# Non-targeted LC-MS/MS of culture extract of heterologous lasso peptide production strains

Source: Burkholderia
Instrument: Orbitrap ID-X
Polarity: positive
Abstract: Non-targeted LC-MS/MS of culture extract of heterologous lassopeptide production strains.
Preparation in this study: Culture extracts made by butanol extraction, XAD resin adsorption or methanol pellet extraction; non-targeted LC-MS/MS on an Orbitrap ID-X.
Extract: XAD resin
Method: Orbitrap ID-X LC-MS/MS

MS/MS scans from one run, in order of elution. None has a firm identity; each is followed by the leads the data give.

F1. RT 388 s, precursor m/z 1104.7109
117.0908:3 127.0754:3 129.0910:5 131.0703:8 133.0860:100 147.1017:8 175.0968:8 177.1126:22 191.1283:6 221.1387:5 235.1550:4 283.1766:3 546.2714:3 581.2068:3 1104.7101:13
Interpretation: Fragments with one fitting formula: 147.1017 C7H15O3+, 131.0703 C6H11O3+. No confident formula. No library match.

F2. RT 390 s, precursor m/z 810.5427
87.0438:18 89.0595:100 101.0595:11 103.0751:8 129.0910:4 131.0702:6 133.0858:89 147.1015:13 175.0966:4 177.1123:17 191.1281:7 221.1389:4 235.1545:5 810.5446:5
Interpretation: Fragments with one fitting formula: 147.1015 C7H15O3+, 131.0702 C6H11O3+, 101.0595 C5H9O2+, 89.0595 C4H9O2+, 87.0438 C4H7O2+. No confident formula. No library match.

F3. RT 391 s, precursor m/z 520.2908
70.0650:12[C4H8N+] 87.0441:12[C4H7O2+] 89.0596:100 95.0490:13[C6H7O+] 98.0600:88[C5H8NO+] 99.0440:21[C5H7O2+] 110.0964:15[C7H12N+] 128.1070:24[C7H14NO+] 133.0860:51 150.0916:12[C9H12NO+] 154.0865:32[C8H12NO2+] 177.1128:13 208.1342:22[C12H18NO2+] 268.1555:16[C14H22NO4+] 398.2716:9 442.2610:18 460.2711:76[C26H38NO6+ (loss of C2H4O2)] 520.2868:10[precursor]
Interpretation: Tentatively Spliceostatin D, C=C1CC(CC(=O)O)OC(C=CC(C)=CCC2OC(C)C(NC(=O)C=CC(C)OC(C)=O)CC2C)C1O or a related isomer (C28H41NO8, [M+H]+).

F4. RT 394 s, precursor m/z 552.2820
89.0597:78[C4H9O2+] 98.0600:100[C5H8NO+] 99.0441:33[C5H7O2+] 107.0491:18[C7H7O+] 110.0964:20[C7H12N+] 126.0913:36[C7H12NO+] 128.1069:18[C7H14NO+] 133.0860:39 150.0915:21[C9H12NO+] 154.0863:57[C8H12NO2+] 208.1335:35[C12H18NO2+] 224.1286:30[C12H18NO3+] 268.1551:25[C14H22NO4+] 316.2279:20[C20H30NO2+] 430.2589:17[C25H36NO5+] 448.2695:57[C25H38NO6+] 492.2637:43 534.2728:17
Interpretation: Tentatively CC(=O)OC(C)C=CC(=O)NC1CC(C)C(CC=C(C)C=CC2OC(O)(CC(=O)O)CC3(CO3)C2O)OC1C or a related isomer (C28H41NO10, [M+H]+).
Ranked candidates for C28H41NO10 [M+H]+: CC(=O)OC(C)C=CC(=O)NC1CC(C)C(CC=C(C)C=CC2OC(O)(CC(=O)O)CC3(CO3)C2O)OC1C: 29%; CC(=O)OC(C)C=CC(=O)NC1CC(C)C(CC=C(C)C=CC2OC(CC(=O)O)C(O)C3(CO3)C2O)OC1C (in silico): 6%; not listed: 65%

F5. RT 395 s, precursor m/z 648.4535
87.0441:18[C4H7O2+] 89.0597:100[C4H9O2+] 101.0598:23[C5H9O2+] 103.0754:31[C5H11O2+] 115.0755:3 117.0912:4 133.0861:39 147.1019:23[C7H15O3+] 161.1177:5[C8H17O3+] 177.1127:4 191.1284:7[C9H19O4+] 205.1443:7[C10H21O4+] 249.1708:4
Interpretation: Ion C30H66NO13+, likely [M+NH4]+ of C30H62O13; structure open.

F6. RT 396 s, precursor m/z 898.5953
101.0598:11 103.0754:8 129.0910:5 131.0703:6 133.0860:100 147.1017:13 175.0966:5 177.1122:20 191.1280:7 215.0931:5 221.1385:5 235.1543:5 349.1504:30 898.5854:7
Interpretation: Fragments with one fitting formula: 147.1017 C7H15O3+, 131.0703 C6H11O3+, 129.0910 C7H13O2+, 103.0754 C5H11O2+, 101.0598 C5H9O2+. No confident formula. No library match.

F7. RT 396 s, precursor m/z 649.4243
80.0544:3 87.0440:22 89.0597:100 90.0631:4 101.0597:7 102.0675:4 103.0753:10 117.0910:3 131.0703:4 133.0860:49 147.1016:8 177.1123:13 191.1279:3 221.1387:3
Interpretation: Ion formula probably C29H62NO14+. What was isolated is the M+1 isotope of that ion.

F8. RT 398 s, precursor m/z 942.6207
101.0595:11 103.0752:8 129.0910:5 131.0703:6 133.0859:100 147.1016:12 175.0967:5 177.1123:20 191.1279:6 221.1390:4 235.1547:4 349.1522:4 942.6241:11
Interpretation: Fragments with one fitting formula: 147.1016 C7H15O3+, 131.0703 C6H11O3+, 103.0752 C5H11O2+, 101.0595 C5H9O2+. No confident formula. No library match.

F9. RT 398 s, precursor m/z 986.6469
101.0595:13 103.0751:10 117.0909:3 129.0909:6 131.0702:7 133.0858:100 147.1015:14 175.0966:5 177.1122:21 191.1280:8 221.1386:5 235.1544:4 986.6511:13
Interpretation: Fragments with one fitting formula: 147.1015 C7H15O3+, 131.0702 C6H11O3+, 129.0909 C7H13O2+. No confident formula. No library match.

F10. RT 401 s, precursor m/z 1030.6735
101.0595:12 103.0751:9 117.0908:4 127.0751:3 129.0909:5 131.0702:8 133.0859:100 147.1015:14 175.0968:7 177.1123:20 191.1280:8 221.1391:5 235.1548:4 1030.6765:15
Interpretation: Fragments with one fitting formula: 147.1015 C7H15O3+, 131.0702 C6H11O3+, 129.0909 C7H13O2+. No confident formula. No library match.

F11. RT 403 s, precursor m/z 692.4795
87.0438:16[C4H7O2+] 89.0594:100[C4H9O2+] 101.0594:19[C5H9O2+] 103.0751:24[C5H11O2+] 129.0908:3 133.0858:41 147.1014:27[C7H15O3+] 161.1171:3 177.1123:5[C8H17O4+] 191.1279:8[C9H19O4+] 205.1437:4[C10H21O4+] 249.1702:3
Interpretation: Ion C32H70NO14+, likely [M+NH4]+ of C32H66O14; structure open. Class: Organooxygen compounds.

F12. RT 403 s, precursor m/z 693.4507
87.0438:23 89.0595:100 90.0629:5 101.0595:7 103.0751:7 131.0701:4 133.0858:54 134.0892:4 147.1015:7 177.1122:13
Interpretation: Candidate ion formulas, none certain: C39H66O8P+ (85% of fragment height). If right, neutral C39H65O8P, [M+H]+. Under C39H66O8P+: main product ions: 147.1015 C7H15O3+, 103.0751 C5H11O2+, 101.0595 C5H9O2+, 87.0438 C4H7O2+. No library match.

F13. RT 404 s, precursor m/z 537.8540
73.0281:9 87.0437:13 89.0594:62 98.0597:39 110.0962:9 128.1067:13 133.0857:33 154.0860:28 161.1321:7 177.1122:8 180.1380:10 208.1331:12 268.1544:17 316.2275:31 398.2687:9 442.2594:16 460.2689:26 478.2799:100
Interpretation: Fragments with one fitting formula: 161.1321 C12H17+, 110.0962 C7H12N+, 89.0594 C4H9O2+, 87.0437 C4H7O2+, 73.0281 C3H5O2+. No confident formula. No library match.

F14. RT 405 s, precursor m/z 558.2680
87.0433:6[C4H7O2+] 89.0589:11[C4H9O2+] 98.0593:7[C5H8NO+] 101.0589:5[C5H9O2+] 103.0382:4[C4H7O3+] 133.0850:6 150.0902:7 154.0852:5 331.1504:4[C17H24NaO5+] 356.1825:9[C19H27NNaO4+] 384.2135:7[C21H31NNaO4+] 416.2046:6[C21H31NNaO6+] 428.2040:45[C22H31NNaO6+] 436.2450:8[C25H35NNaO4+] 454.2553:24[C25H37NNaO5+] 476.2623:5[C24H39NNaO7+ (loss of C4H2O2)] 498.2461:49[C26H37NNaO7+ (loss of C2H4O2)] 558.2667:100[precursor]
Interpretation: Ion formula probably C28H41NNaO9+.
Ranked candidates for C28H41NO9 [M+Na]+: CC(=O)OC(C)C=CC(=O)NC1CC(C)C(CC=C(C)C=CC2CC3(CO3)CC(O)(CC(=O)O)O2)OC1C: 9%; COC(=O)CC1CC2(CO2)C(O)C(C=CC=CCC2OC(C)C(NC(=O)C=CC(C)OC(C)=O)CC2C)O1: 6%; COC(=O)CC1CC(=O)C(O)C(C=CC(C)=CCC2OC(C)C(NC(=O)C=CC(C)OC(C)=O)CC2C)O1: 5%; COC(=O)CC1CC2(CO2)C(O)C(C=CC(C)=CCC2CCC(NC(=O)C=CC(C)OC(C)=O)C(C)O2)O1: 4%; not listed: 76%

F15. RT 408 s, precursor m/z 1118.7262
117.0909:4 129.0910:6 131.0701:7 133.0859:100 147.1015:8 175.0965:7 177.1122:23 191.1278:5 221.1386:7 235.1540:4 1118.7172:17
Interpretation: Fragments with one fitting formula: 147.1015 C7H15O3+, 131.0701 C6H11O3+, 129.0910 C7H13O2+. No confident formula. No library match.

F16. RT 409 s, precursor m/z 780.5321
87.0440:17[C4H7O2+] 89.0596:100[C4H9O2+] 101.0597:17[C5H9O2+] 103.0753:19[C5H11O2+] 129.0910:4[C7H13O2+] 131.0704:4[C6H11O3+] 133.0860:72 147.1017:29[C7H15O3+] 177.1126:10[C8H17O4+] 191.1283:10[C9H19O4+] 205.1441:5[C10H21O4+] 235.1549:4 243.0807:15[C18H11O+] 243.2439:5 442.2605:4 702.3412:4 720.3549:14 780.5315:4[precursor]
Interpretation: Ion formula probably C36H78NO16+.

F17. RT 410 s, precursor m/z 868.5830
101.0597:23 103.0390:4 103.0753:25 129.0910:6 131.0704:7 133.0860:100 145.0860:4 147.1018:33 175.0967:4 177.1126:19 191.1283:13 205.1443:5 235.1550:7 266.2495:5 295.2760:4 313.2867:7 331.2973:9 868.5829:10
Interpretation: Fragments with one fitting formula: 147.1018 C7H15O3+, 131.0704 C6H11O3+, 129.0910 C7H13O2+, 103.0753 C5H11O2+, 101.0597 C5H9O2+. No confident formula. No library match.

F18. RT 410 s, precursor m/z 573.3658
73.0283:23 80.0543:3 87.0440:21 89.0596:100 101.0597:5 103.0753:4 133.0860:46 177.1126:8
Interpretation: Candidate ion formulas, none certain: C30H53O10+ (92% of fragment height). Under C30H53O10+: assigned ions: 177.1126 C8H17O4+, 101.0597 C5H9O2+, 89.0596 C4H9O2+, 87.0440 C4H7O2+, 73.0283 C3H5O2+. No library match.

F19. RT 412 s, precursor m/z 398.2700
81.0704:8[C6H9+] 93.0705:10[C7H9+] 95.0498:34[C6H7O+] 98.0607:100[C5H8NO+] 107.0859:6[C8H11+] 121.0656:12[C8H9O+] 131.0862:8[C10H11+] 135.0811:8[C9H11O+] 143.0867:6 145.1022:10[C11H13+] 147.1183:10 150.0927:7 154.0877:8 171.1185:7 185.0982:9 187.1134:12 187.1498:7 398.2739:39[precursor]
Interpretation: Ion formula probably C25H36NO3+.

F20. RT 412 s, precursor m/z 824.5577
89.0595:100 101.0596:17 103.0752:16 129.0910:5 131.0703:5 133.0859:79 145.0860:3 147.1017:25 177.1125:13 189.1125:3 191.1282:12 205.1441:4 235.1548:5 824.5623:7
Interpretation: Fragments with one fitting formula: 147.1017 C7H15O3+, 131.0703 C6H11O3+, 103.0752 C5H11O2+, 101.0596 C5H9O2+, 89.0595 C4H9O2+. No confident formula. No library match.

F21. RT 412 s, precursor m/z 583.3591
89.0597:17[C4H9O2+] 98.0600:39[C5H8NO+] 110.0965:6[C7H12N+] 128.1071:9[C7H14NO+] 133.0860:9 154.0864:26[C8H12NO2+] 159.1171:6[C12H15+] 161.1327:5[C12H17+] 180.1385:7[C11H18NO+] 208.1336:13[C12H18NO2+] 268.1549:19[C14H22NO4+] 316.2278:77[C20H30NO2+] 327.1961:5 376.2490:20[C22H34NO4+] 398.2696:17 442.2595:20 460.2694:30 478.2799:100[C26H40NO7+]
Interpretation: Ion C30H51N2O9+, likely [M+NH4]+ of C30H47NO9; structure open.

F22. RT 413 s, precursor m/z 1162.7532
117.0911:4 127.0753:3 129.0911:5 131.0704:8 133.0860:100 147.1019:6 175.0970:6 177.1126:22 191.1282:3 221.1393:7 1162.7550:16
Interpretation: Fragments with one fitting formula: 147.1019 C7H15O3+, 131.0704 C6H11O3+, 129.0911 C7H13O2+. No confident formula. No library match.

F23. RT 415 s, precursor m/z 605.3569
86.0601:66[C4H8NO+] 86.0965:24[C5H12N+] 89.0598:27 133.0861:17 169.0975:37[C8H13N2O2+] 170.1007:12 210.1493:62[C12H20NO2+] 211.1526:36 266.1757:10[C15H24NO3+] 293.1869:14[C16H25N2O3+] 294.1900:17 295.1661:12[C15H23N2O4+] 296.1692:11 311.1972:94[C16H27N2O4+] 312.2005:100 334.1630:38 348.1785:19 425.2848:12[C19H41N2O8+]
Interpretation: Ion formula probably C31H49N4O8+.

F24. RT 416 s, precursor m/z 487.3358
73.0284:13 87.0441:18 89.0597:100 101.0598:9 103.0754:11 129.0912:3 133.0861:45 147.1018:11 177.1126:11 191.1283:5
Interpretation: Fragments with one fitting formula: 147.1018 C7H15O3+, 103.0754 C5H11O2+, 101.0598 C5H9O2+, 89.0597 C4H9O2+, 87.0441 C4H7O2+, 73.0284 C3H5O2+. No confident formula. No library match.

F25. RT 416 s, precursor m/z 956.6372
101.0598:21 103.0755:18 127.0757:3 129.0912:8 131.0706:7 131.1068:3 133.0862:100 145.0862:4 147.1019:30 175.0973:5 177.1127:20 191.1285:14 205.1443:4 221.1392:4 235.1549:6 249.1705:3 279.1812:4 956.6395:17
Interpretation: Fragments with one fitting formula: 147.1019 C7H15O3+, 131.0706 C6H11O3+, 129.0912 C7H13O2+, 103.0755 C5H11O2+, 101.0598 C5H9O2+. No confident formula. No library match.
